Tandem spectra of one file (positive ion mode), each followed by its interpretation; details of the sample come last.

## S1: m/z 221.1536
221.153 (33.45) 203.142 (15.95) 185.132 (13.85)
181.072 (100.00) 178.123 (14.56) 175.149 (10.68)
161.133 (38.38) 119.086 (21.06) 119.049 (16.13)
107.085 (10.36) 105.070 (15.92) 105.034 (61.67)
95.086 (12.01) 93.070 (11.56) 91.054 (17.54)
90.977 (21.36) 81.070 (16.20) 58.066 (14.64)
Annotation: Likely formula C14H20O2 ([M+H]+, ion C14H21O2+). Estimated probability 0.75. Eluted at 4.5 min.
Peak formulas, by exact mass: m/z 81.070 C6H9+ | m/z 91.054 C7H7+ | m/z 93.070 C7H9+ | m/z 95.086 C7H11+ | m/z 105.034 C7H5O+ | m/z 105.070 C8H9+ | m/z 107.085 C8H11+ | m/z 119.049 C8H7O+ | m/z 119.086 C9H11+ | m/z 161.133 C12H17+ | m/z 175.149 C13H19+ | m/z 185.132 C14H17+ | m/z 203.142 C14H19O+ | m/z 221.153 C14H21O2+ precursor

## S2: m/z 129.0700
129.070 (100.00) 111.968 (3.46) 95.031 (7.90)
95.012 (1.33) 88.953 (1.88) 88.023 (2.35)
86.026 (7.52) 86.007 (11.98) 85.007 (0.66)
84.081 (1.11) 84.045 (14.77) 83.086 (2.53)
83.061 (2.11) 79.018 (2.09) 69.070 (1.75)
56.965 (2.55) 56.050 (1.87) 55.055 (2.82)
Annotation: Best ion formula, uncertain: C10H9+. Eluted at 4.6 min.

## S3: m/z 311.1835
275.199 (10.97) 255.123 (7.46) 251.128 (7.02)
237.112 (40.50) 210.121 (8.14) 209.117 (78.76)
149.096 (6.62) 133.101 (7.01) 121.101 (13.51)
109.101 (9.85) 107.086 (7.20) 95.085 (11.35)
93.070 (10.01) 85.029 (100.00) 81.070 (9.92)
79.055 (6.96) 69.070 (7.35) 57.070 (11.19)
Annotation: Likely formula C17H26O5 ([M+H]+, ion C17H27O5+). This scan alone may not settle the call. Estimated probability 0.74. Eluted at 4.6 min.
Peak formulas, by exact mass: m/z 57.070 C4H9+ | m/z 69.070 C5H9+ | m/z 79.055 C6H7+ | m/z 81.070 C6H9+ | m/z 85.029 C4H5O2+ | m/z 93.070 C7H9+ | m/z 95.085 C7H11+ | m/z 107.086 C8H11+ | m/z 109.101 C8H13+ | m/z 121.101 C9H13+ | m/z 133.101 C10H13+ | m/z 149.096 C10H13O+ | m/z 209.117 C12H17O3+ | m/z 237.112 C13H17O4+ | m/z 251.128 C14H19O4+ | m/z 255.123 C13H19O5+

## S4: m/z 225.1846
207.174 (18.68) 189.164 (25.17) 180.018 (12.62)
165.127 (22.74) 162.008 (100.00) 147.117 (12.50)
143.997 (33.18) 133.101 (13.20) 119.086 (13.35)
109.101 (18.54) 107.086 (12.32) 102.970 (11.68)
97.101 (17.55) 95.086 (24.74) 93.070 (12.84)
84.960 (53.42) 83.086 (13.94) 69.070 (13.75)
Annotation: Best ion formula, uncertain: C14H25O2+. The call may need more than this one scan. Estimated probability 0.80. Eluted at 4.6 min.
Peak formulas, by exact mass: m/z 69.070 C5H9+ | m/z 83.086 C6H11+ | m/z 93.070 C7H9+ | m/z 95.086 C7H11+ | m/z 97.101 C7H13+ | m/z 107.086 C8H11+ | m/z 109.101 C8H13+ | m/z 119.086 C9H11+ | m/z 147.117 C11H15+ | m/z 165.127 C11H17O+ | m/z 189.164 C14H21+ | m/z 207.174 C14H23O+

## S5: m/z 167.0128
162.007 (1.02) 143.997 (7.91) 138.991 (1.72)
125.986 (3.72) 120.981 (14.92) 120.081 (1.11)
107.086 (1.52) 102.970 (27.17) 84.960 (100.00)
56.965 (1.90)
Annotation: Reads as inorganic or metal-containing ion. Estimated probability 0.80. Eluted at 4.6 min.

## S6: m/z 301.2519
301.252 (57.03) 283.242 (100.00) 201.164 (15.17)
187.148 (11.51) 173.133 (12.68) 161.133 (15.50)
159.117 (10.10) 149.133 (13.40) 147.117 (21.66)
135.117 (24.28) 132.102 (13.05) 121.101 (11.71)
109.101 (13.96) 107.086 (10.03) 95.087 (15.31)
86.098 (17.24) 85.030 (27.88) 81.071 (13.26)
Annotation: Losses from the precursor: H2O to 283.242. Fragments with one fitting formula: 173.133 C13H17+, 161.133 C12H17+, 159.117 C12H15+, 149.133 C11H17+, 147.117 C11H15+, 135.117 C10H15+, 121.101 C9H13+, 109.101 C8H13+, 107.086 C8H11+. Formula: undetermined. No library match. Eluted at 4.6 min.

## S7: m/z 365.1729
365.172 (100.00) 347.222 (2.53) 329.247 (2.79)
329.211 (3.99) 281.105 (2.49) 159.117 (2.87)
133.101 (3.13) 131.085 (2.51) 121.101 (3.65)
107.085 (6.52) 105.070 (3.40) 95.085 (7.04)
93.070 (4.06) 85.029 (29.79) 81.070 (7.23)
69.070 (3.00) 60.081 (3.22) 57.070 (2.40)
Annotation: Fragments with one fitting formula: 159.117 C12H15+, 133.101 C10H13+, 131.085 C10H11+, 121.101 C9H13+, 107.085 C8H11+, 105.070 C8H9+, 95.085 C7H11+, 93.070 C7H9+, 85.029 C4H5O2+, 81.070 C6H9+, 69.070 C5H9+, 60.081 C3H10N+, 57.070 C4H9+. Formula: undetermined. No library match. Eluted at 4.6 min.

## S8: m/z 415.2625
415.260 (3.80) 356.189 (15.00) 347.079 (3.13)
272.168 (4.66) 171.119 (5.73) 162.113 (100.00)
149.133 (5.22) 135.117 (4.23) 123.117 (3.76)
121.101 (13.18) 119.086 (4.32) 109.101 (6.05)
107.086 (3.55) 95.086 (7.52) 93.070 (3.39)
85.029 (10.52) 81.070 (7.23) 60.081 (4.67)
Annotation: Losses from the precursor: C3H9N to 356.189. Fragments with one fitting formula: 162.113 C7H16NO3+, 149.133 C11H17+, 121.101 C9H13+, 109.101 C8H13+, 95.086 C7H11+, 85.029 C4H5O2+, 81.070 C6H9+. Formula candidates: C21H39N2O4S+ 0.39. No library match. Eluted at 4.6 min.

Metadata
Organism: Homo sapiens
Instrument: Q Exactive
Run details: clinical group: healthy; method: C18 positive ESI, Q Exactive; material: urine; extract: methanol
Study: Amerindians UrbanizationGradient
